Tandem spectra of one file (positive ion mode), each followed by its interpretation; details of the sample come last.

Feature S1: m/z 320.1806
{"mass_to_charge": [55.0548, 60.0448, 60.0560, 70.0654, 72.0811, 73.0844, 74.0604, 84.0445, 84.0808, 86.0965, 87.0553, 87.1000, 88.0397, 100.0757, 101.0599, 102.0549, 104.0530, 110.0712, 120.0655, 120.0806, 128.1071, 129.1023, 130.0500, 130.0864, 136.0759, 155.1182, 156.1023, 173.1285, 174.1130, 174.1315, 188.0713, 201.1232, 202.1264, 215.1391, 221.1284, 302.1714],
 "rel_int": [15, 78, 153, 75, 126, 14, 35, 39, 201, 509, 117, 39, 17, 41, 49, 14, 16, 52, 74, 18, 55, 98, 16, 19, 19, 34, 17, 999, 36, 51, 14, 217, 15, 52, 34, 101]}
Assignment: Likely formula C13H25N3O6 ([M+H]+, ion C13H26N3O6+). Elutes at 33 s.
Chance of each structure for C13H25N3O6 [M+H]+: Ser-Ile-Thr, CCC(C)C(NC(=O)C(N)CO)C(=O)NC(C(=O)O)C(C)O 30%; Ser-Leu-Thr, CC(C)CC(NC(=O)C(N)CO)C(=O)NC(C(=O)O)C(C)O 7%; other 63%
Annotated peaks: 60.0448 = C2H6NO+; 70.0654 = C4H8N+; 72.0811 = C4H10N+; 84.0808 = C5H10N+; 86.0965 = C5H12N+; 87.0553 = C3H7N2O+; 100.0757 = C5H10NO+; 101.0599 = C5H9O2+; 110.0712 = C5H8N3+; 120.0655 = C4H10NO3+; 128.1071 = C7H14NO+; 129.1023 = C6H13N2O+; 173.1285 = C8H17N2O2+; 201.1232 = C9H17N2O3+; 215.1391 = C10H19N2O3+; 302.1714 = C13H24N3O5+

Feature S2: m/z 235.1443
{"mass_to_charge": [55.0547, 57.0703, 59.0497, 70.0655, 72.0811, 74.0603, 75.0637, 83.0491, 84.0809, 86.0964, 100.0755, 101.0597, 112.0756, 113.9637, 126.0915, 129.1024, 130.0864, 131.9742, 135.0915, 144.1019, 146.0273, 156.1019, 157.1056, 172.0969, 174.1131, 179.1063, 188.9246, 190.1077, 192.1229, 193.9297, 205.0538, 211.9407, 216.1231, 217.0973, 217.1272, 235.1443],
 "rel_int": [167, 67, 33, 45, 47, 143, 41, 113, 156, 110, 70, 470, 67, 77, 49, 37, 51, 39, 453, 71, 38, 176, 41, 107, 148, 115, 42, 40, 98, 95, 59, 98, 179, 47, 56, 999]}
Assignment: Best ion formula, uncertain: C13H19N2O2+. This ion alone may not settle the call. Elutes at 34 s.
Annotated peaks: 55.0547 = C4H7+; 57.0703 = C4H9+; 59.0497 = C3H7O+; 70.0655 = C4H8N+; 72.0811 = C4H10N+; 74.0603 = C3H8NO+; 83.0491 = C5H7O+; 84.0809 = C5H10N+; 86.0964 = C5H12N+; 100.0755 = C5H10NO+; 101.0597 = C5H9O2+; 112.0756 = C6H10NO+; 126.0915 = C7H12NO+; 129.1024 = C6H13N2O+; 130.0864 = C6H12NO2+; 135.0915 = C8H11N2+; 144.1019 = C7H14NO2+; 156.1019 = C8H14NO2+; 179.1063 = C11H15O2+; 235.1443 = precursor

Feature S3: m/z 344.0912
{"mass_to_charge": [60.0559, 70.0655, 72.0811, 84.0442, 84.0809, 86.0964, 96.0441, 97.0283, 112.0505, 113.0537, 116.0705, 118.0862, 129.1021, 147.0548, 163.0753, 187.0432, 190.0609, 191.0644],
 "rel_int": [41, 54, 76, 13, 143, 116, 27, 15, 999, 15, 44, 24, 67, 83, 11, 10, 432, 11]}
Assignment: Tentative formulas, best first: C13H18N3O6S+ (98% of fragment height). If right, neutral C13H17N3O6S, [M+H]+. If C13H18N3O6S+: peaks explained: 190.0609 C9H8N3O2+, 147.0548 C8H7N2O+, 129.1021 C6H13N2O+, 116.0705 C5H10NO2+, 112.0505 C4H6N3O+, 86.0964 C5H12N+, 84.0809 C5H10N+, 72.0811 C4H10N+, 70.0655 C4H8N+. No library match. Elutes at 40 s.

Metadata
Source: Homo sapiens
Instrument: Q Exactive
Preparation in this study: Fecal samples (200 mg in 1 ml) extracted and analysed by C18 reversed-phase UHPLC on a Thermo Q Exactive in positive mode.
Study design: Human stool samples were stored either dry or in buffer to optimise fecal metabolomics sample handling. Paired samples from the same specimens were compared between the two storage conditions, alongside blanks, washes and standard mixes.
Sample: treatment: stored in buffer; method: C18 RP UHPLC positive, Q Exactive; material: stool
Title: Neurogerm Core buffer-stored samples.
Repository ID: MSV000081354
